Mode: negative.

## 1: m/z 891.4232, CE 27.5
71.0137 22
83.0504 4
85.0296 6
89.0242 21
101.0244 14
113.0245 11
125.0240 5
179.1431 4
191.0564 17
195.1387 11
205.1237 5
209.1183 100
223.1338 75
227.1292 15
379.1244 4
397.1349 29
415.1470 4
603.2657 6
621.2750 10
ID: By mass alone: 113.0245 C5H5O3-, 101.0244 C4H5O3-, 89.0242 C3H5O3-, 85.0296 C4H5O2-, 71.0137 C3H3O2-. No formula scored well. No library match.

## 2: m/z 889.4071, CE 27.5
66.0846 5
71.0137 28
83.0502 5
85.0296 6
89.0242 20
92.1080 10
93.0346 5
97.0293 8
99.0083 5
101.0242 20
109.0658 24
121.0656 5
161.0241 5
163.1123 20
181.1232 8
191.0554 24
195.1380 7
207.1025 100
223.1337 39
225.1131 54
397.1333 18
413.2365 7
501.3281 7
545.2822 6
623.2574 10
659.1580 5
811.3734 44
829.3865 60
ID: Best ion formula, uncertain: C42H65O20-.
Assigned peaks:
- 829.3865 C40H61O18- loss of C2H4O2
- 811.3734 C40H59O17- loss of C2H6O3
- 545.2822 C23H45O14-
- 501.3281 C23H49O11-
- 225.1131 C12H17O4-
- 223.1337 C13H19O3-
- 207.1025 C12H15O3-
- 195.1380 C12H19O2-
- 191.0554 C7H11O6-
- 181.1232 C11H17O2-
- 163.1123 C11H15O-
- 161.0241 C9H5O3-
- 121.0656 C8H9O-
- 109.0658 C7H9O-
- 101.0242 C4H5O3-
- 99.0083 C4H3O3-
- 97.0293 C5H5O2-
- 93.0346 C6H5O-
- 89.0242 C3H5O3-
- 85.0296 C4H5O2-
- 83.0502 C5H7O-
- 71.0137 C3H3O2-

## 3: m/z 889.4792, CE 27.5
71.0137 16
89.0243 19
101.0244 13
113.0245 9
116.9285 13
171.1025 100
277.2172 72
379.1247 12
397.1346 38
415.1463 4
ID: Best ion formula, uncertain: C44H73O18-.
Assigned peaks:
- 415.1463 C15H27O13-
- 397.1346 C15H25O12-
- 379.1247 C15H23O11-
- 277.2172 C18H29O2-
- 171.1025 C9H15O3-
- 113.0245 C5H5O3-
- 101.0244 C4H5O3-
- 89.0243 C3H5O3-
- 71.0137 C3H3O2-

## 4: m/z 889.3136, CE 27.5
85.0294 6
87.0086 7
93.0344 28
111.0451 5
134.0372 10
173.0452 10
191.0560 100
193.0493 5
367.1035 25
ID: By mass alone: 93.0344 C6H5O-, 87.0086 C3H3O3-, 85.0294 C4H5O2-. No formula scored well. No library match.

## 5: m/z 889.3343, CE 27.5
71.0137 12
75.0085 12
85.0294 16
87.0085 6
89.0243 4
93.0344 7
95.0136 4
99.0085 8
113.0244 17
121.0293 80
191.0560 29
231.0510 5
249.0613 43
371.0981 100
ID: Best ion formula, uncertain: C40H57O22-.
Assigned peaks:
- 371.0981 C16H19O10-
- 249.0613 C9H13O8-
- 231.0510 C9H11O7-
- 191.0560 C7H11O6-
- 121.0293 C7H5O2-
- 113.0244 C5H5O3-
- 99.0085 C4H3O3-
- 95.0136 C5H3O2-
- 93.0344 C6H5O-
- 89.0243 C3H5O3-
- 87.0085 C3H3O3-
- 85.0294 C4H5O2-
- 75.0085 C2H3O3-
- 71.0137 C3H3O2-

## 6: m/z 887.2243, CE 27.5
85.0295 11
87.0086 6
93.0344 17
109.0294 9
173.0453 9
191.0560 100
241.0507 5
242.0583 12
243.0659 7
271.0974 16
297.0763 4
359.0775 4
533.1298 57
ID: Best ion formula, uncertain: C41H43O22-.
Assigned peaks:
- 533.1298 C25H25O13-
- 359.0775 C18H15O8-
- 297.0763 C17H13O5-
- 271.0974 C16H15O4-
- 243.0659 C14H11O4-
- 242.0583 C14H10O4-•
- 241.0507 C14H9O4-
- 191.0560 C7H11O6-
- 173.0453 C7H9O5-
- 109.0294 C6H5O2-
- 93.0344 C6H5O-
- 87.0086 C3H3O3-
- 85.0295 C4H5O2-

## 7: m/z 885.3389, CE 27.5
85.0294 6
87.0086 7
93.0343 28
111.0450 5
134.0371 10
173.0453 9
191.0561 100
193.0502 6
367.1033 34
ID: By mass alone: 173.0453 C7H9O5-, 93.0343 C6H5O-, 87.0086 C3H3O3-, 85.0294 C4H5O2-. No formula scored well. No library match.

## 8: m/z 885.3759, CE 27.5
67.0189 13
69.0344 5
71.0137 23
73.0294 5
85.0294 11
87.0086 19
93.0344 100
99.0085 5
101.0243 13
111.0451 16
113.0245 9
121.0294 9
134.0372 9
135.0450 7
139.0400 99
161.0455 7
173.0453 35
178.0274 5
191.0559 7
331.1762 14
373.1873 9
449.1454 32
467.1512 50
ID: By mass alone: 161.0455 C6H9O5-, 139.0400 C7H7O3-, 113.0245 C5H5O3-, 111.0451 C6H7O2-, 101.0243 C4H5O3-, 93.0344 C6H5O-, 87.0086 C3H3O3-, 85.0294 C4H5O2-, 73.0294 C3H5O2-, 71.0137 C3H3O2-, 67.0189 C4H3O-. No formula scored well. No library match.

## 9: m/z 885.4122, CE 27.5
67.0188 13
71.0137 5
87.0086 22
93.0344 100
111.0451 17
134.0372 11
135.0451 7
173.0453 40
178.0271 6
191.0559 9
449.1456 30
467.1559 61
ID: By mass alone: 111.0451 C6H7O2-, 93.0344 C6H5O-, 87.0086 C3H3O3-, 67.0188 C4H3O-. No formula scored well. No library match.

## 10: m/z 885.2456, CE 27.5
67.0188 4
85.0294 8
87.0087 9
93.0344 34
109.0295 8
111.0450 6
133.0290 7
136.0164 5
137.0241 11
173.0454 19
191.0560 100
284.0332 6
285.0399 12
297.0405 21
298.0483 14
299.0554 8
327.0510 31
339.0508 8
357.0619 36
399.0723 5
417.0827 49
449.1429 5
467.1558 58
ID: Best ion formula, uncertain: C42H45O21-.
Assigned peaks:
- 467.1558 C22H27O11-
- 417.0827 C20H17O10-
- 399.0723 C20H15O9-
- 357.0619 C18H13O8-
- 339.0508 C18H11O7-
- 327.0510 C17H11O7-
- 299.0554 C16H11O6-
- 298.0483 C16H10O6-•
- 297.0405 C16H9O6-
- 285.0399 C15H9O6-
- 191.0560 C7H11O6-
- 173.0454 C7H9O5-
- 137.0241 C7H5O3-
- 133.0290 C8H5O2-
- 111.0450 C6H7O2-
- 109.0295 C6H5O2-
- 93.0344 C6H5O-
- 87.0087 C3H3O3-
- 85.0294 C4H5O2-
- 67.0188 C4H3O-

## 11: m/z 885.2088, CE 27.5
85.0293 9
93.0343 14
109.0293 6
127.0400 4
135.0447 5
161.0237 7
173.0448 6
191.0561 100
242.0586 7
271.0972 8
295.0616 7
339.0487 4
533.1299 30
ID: Best ion formula, uncertain: C41H41O22-.
Assigned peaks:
- 533.1299 C25H25O13-
- 295.0616 C17H11O5-
- 271.0972 C16H15O4-
- 191.0561 C7H11O6-
- 173.0448 C7H9O5-
- 161.0237 C9H5O3-
- 135.0447 C8H7O2-
- 127.0400 C6H7O3-
- 109.0293 C6H5O2-
- 93.0343 C6H5O-
- 85.0293 C4H5O2-

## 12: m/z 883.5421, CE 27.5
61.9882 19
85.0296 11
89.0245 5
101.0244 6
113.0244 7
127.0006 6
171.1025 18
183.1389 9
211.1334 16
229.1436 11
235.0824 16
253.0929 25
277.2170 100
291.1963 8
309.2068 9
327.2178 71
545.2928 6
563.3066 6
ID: By mass alone: 171.1025 C9H15O3-, 113.0244 C5H5O3-, 101.0244 C4H5O3-, 89.0245 C3H5O3-, 85.0296 C4H5O2-. No formula scored well. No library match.

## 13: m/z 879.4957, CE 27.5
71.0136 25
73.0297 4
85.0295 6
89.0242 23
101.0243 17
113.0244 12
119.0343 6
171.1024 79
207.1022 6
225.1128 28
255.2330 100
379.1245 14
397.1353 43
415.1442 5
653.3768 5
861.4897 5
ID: Likely formula C43H76O18 ([M-H]-, ion C43H75O18-).
Assigned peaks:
- 653.3768 C31H57O14-
- 415.1442 C15H27O13-
- 397.1353 C15H25O12-
- 379.1245 C15H23O11-
- 255.2330 C16H31O2-
- 225.1128 C12H17O4-
- 207.1022 C12H15O3-
- 171.1024 C9H15O3-
- 119.0343 C4H7O4-
- 113.0244 C5H5O3-
- 101.0243 C4H5O3-
- 89.0242 C3H5O3-
- 85.0295 C4H5O2-
- 73.0297 C3H5O2-
- 71.0136 C3H3O2-

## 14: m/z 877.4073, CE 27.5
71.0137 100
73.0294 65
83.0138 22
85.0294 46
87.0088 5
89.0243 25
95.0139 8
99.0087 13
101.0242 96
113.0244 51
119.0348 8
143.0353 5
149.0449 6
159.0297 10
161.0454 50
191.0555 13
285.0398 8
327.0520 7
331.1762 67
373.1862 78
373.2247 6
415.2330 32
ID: Likely formula C40H64O18 ([M+HCOO]-, ion C41H65O20-).
Assigned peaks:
- 415.2330 C21H35O8-
- 373.1862 C18H29O8-
- 331.1762 C16H27O7-
- 285.0398 C15H9O6-
- 191.0555 C7H11O6-
- 161.0454 C6H9O5-
- 159.0297 C6H7O5-
- 149.0449 C5H9O5-
- 143.0353 C6H7O4-
- 119.0348 C4H7O4-
- 113.0244 C5H5O3-
- 101.0242 C4H5O3-
- 99.0087 C4H3O3-
- 95.0139 C5H3O2-
- 89.0243 C3H5O3-
- 87.0088 C3H3O3-
- 85.0294 C4H5O2-
- 83.0138 C4H3O2-
- 73.0294 C3H5O2-
- 71.0137 C3H3O2-

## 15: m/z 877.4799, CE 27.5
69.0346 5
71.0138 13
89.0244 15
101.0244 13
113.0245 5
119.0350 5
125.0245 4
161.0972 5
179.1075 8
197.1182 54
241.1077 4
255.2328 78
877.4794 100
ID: Best ion formula, uncertain: C43H73O18-.
Assigned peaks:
- 877.4794 C43H73O18- (precursor)
- 255.2328 C16H31O2-
- 241.1077 C12H17O5-
- 197.1182 C11H17O3-
- 179.1075 C11H15O2-
- 161.0972 C11H13O-
- 125.0245 C6H5O3-
- 119.0350 C4H7O4-
- 113.0245 C5H5O3-
- 101.0244 C4H5O3-
- 89.0244 C3H5O3-
- 71.0138 C3H3O2-
- 69.0346 C4H5O-

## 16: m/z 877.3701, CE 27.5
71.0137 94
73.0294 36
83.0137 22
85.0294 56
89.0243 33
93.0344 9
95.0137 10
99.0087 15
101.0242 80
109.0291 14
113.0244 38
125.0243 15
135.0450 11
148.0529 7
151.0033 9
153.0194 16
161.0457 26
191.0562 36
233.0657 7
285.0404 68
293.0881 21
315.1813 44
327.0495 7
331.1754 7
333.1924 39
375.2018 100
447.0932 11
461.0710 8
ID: Best ion formula, uncertain: C40H61O21-.
Assigned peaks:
- 461.0710 C21H17O12-
- 447.0932 C21H19O11-
- 375.2018 C18H31O8-
- 333.1924 C16H29O7-
- 331.1754 C16H27O7-
- 327.0495 C17H11O7-
- 315.1813 C16H27O6-
- 293.0881 C11H17O9-
- 285.0404 C15H9O6-
- 233.0657 C9H13O7-
- 191.0562 C7H11O6-
- 161.0457 C6H9O5-
- 153.0194 C7H5O4-
- 135.0450 C8H7O2-
- 125.0243 C6H5O3-
- 113.0244 C5H5O3-
- 109.0291 C6H5O2-
- 101.0242 C4H5O3-
- 99.0087 C4H3O3-
- 95.0137 C5H3O2-
- 93.0344 C6H5O-
- 89.0243 C3H5O3-
- 85.0294 C4H5O2-
- 83.0137 C4H3O2-
- 73.0294 C3H5O2-
- 71.0137 C3H3O2-

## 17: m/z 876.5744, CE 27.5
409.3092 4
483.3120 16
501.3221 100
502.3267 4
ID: Best ion formula, uncertain: C49H83NO10P-.
Assigned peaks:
- 501.3221 C30H45O6-
- 483.3120 C30H43O5-
- 409.3092 C21H46O5P-

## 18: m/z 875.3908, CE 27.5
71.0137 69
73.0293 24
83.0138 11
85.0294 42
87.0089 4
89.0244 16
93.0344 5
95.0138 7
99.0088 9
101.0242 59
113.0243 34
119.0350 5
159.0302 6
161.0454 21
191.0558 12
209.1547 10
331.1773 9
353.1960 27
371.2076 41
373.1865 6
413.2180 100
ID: Best ion formula, uncertain: C41H63O20-.
Assigned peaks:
- 413.2180 C21H33O8-
- 373.1865 C18H29O8-
- 371.2076 C19H31O7-
- 353.1960 C19H29O6-
- 209.1547 C13H21O2-
- 191.0558 C7H11O6-
- 161.0454 C6H9O5-
- 159.0302 C6H7O5-
- 119.0350 C4H7O4-
- 113.0243 C5H5O3-
- 101.0242 C4H5O3-
- 99.0088 C4H3O3-
- 95.0138 C5H3O2-
- 93.0344 C6H5O-
- 89.0244 C3H5O3-
- 87.0089 C3H3O3-
- 85.0294 C4H5O2-
- 83.0138 C4H3O2-
- 73.0293 C3H5O2-
- 71.0137 C3H3O2-

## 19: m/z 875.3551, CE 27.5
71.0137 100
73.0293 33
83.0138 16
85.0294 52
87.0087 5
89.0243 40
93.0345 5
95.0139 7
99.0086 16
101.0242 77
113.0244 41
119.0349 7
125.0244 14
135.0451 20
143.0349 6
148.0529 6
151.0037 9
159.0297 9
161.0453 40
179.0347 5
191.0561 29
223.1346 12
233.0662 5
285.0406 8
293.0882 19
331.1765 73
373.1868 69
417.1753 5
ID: By mass alone: 161.0453 C6H9O5-, 159.0297 C6H7O5-, 143.0349 C6H7O4-, 125.0244 C6H5O3-, 119.0349 C4H7O4-, 113.0244 C5H5O3-, 101.0242 C4H5O3-, 99.0086 C4H3O3-, 95.0139 C5H3O2-, 93.0345 C6H5O-, 89.0243 C3H5O3-, 85.0294 C4H5O2-, 83.0138 C4H3O2-, 73.0293 C3H5O2-, 71.0137 C3H3O2-. No formula scored well. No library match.

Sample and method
Organism listed for the study: Nerium oleander
MS platform: Q Exactive
Dataset: Reference metabolome of Nerium oleander, several tissues, redundant spectra removed
